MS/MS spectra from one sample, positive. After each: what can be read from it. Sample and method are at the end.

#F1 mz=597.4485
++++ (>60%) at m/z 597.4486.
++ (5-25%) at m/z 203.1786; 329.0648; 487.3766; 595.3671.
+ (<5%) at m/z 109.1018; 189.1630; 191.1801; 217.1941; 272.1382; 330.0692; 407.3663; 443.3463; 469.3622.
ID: By mass alone: 109.1018 C8H13+. Formula: undetermined. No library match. Observed at 8.9 min.

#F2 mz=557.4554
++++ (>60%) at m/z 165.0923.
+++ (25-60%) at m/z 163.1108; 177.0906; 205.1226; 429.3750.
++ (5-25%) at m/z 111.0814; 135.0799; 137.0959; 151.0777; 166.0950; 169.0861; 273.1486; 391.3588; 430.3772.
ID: Composition C36H61O4+; not identified further. Observed at 9.0 min.

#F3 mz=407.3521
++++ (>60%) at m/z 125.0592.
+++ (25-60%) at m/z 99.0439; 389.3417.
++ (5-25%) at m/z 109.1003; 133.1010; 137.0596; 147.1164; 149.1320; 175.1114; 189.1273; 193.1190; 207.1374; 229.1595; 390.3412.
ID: Tentative composition C26H47O3+. A better scan would help confirm this. Confidence 0.65. Observed at 9.0 min.
Peaks: 99.0439 C5H7O2+ | 109.1003 C8H13+ | 125.0592 C7H9O2+ | 137.0596 C8H9O2+ | 149.1320 C11H17+ | 175.1114 C12H15O+ | 189.1273 C13H17O+ | 207.1374 C13H19O2+ | 389.3417 C26H45O2+ (H2O lost)

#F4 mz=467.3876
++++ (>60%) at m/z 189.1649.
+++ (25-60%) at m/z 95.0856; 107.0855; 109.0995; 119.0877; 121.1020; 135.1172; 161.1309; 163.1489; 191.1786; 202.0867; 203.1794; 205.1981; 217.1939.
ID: Composition C32H51O2+; not identified further. A better scan would help confirm this. Observed at 9.0 min.

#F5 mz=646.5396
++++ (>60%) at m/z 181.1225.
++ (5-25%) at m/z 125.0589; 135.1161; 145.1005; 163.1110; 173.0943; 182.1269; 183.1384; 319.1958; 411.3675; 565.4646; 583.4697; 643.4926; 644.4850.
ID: Tentative composition C40H72NO5+. Observed at 9.0 min.
Peaks: 125.0589 C7H9O2+ | 163.1110 C11H15O+ | 181.1225 C11H17O2+ | 183.1384 C11H19O2+ | 583.4697 C38H63O4+ (C2H9NO lost)

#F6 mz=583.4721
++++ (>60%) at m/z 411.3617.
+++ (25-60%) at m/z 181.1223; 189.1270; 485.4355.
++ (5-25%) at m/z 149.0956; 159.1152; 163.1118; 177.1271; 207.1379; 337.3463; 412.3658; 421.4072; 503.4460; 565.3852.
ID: Tentative composition C38H63O4+. Confidence 0.81. Observed at 9.0 min.
Peaks: 149.0956 C10H13O+ | 163.1118 C11H15O+ | 177.1271 C12H17O+ | 181.1223 C11H17O2+ | 189.1270 C13H17O+ | 207.1379 C13H19O2+ | 337.3463 C23H45O+ | 411.3617 C29H47O+ (C9H16O3 lost) | 485.4355 C33H57O2+ (C5H6O2 lost) | 503.4460 C33H59O3+ (C5H4O lost)

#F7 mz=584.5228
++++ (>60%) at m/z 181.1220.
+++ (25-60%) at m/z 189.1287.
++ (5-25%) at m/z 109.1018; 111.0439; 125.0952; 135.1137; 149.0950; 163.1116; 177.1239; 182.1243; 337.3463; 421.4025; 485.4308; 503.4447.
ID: C35H70NO5+; most likely C35H66O5 as [M+NH4]+. No structure assigned. Confidence 0.76. Observed at 9.0 min.
Peaks: 109.1018 C8H13+ | 111.0439 C6H7O2+ | 125.0952 C8H13O+ | 149.0950 C10H13O+ | 163.1116 C11H15O+ | 181.1220 C11H17O2+ | 337.3463 C23H45O+ | 421.4025 C28H53O2+ (C7H17NO3 lost) | 503.4447 C33H59O3+ (C2H11NO2 lost)

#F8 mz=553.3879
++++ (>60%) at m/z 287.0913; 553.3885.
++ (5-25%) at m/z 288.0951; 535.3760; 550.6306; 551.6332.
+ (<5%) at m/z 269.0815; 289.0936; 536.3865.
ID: C35H53O5+; most likely C35H52O5 as [M+H]+. No structure assigned. Confidence 0.89. Observed at 9.1 min.
Peaks: 269.0815 C16H13O4+ | 287.0913 C16H15O5+ | 535.3760 C35H51O4+ (H2O lost) | 553.3885 C35H53O5+ (precursor)

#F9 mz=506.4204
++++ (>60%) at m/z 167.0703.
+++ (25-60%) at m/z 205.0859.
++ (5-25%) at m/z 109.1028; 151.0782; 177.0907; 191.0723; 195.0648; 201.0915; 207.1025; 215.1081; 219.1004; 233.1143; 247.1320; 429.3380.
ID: Ranked ion formulas (unconfirmed): C31H56NO4+, score 0.79. Under C31H56NO4+: main product ions: 429.3380 C28H45O3+, 247.1320 C15H19O3+, 219.1004 C13H15O3+, 205.0859 C12H13O3+, 201.0915 C13H13O2+, 195.0648 C10H11O4+, 177.0907 C11H13O2+, 167.0703 C9H11O3+. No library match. Observed at 9.1 min.

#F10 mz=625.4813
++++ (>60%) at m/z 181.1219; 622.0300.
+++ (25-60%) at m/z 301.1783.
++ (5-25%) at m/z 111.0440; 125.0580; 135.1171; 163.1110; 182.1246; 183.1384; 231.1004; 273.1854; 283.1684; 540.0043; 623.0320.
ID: By mass alone: 111.0440 C6H7O2+. Formula: undetermined. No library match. Observed at 9.2 min.

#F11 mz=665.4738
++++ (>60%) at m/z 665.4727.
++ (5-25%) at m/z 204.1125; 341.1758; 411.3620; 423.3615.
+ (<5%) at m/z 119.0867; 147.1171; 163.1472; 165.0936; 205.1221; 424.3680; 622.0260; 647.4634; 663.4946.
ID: Losses from the precursor: H2O to 647.4634. By mass alone: 163.1472 C12H19+. Ranked ion formulas (unconfirmed): C40H66NaO6+, score 0.08. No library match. Observed at 9.3 min.

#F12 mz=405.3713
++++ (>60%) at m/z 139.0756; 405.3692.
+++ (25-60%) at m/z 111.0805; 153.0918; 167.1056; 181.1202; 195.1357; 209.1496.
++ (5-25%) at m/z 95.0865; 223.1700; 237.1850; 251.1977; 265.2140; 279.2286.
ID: By mass alone: 111.0805 C7H11O+. Formula: undetermined. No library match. Observed at 9.3 min.

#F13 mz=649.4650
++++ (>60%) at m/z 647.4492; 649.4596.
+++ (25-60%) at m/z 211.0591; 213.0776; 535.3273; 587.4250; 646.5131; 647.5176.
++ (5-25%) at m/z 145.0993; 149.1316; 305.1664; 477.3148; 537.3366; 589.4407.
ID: By mass alone: 149.1316 C11H17+. Formula: undetermined. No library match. Observed at 9.4 min.

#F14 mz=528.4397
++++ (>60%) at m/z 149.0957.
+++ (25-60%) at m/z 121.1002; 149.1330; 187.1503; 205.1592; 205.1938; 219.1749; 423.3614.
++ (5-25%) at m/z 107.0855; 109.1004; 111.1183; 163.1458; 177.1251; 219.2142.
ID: C34H58NO3+; most likely C34H54O3 as [M+NH4]+. No structure assigned. Confidence 0.79. Observed at 9.4 min.
Peaks: 107.0855 C8H11+ | 109.1004 C8H13+ | 149.0957 C10H13O+ | 149.1330 C11H17+ | 205.1592 C14H21O+ | 205.1938 C15H25+ | 219.1749 C15H23O+ | 423.3614 C30H47O+ (C4H11NO2 lost)

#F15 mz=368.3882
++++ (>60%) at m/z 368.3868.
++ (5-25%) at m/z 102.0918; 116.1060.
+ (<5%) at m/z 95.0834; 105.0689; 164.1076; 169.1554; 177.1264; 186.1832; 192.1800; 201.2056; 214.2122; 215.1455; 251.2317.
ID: Tentative composition C24H50NO+. Observed at 9.5 min.

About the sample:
Organism or sample type: Atta texana
Mass spectrometer: maXis
Method: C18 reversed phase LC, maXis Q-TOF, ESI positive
Extract: dichloromethane-methanol (2:1)
Setting: fungus garden layer C
Material: fungus garden
Dataset: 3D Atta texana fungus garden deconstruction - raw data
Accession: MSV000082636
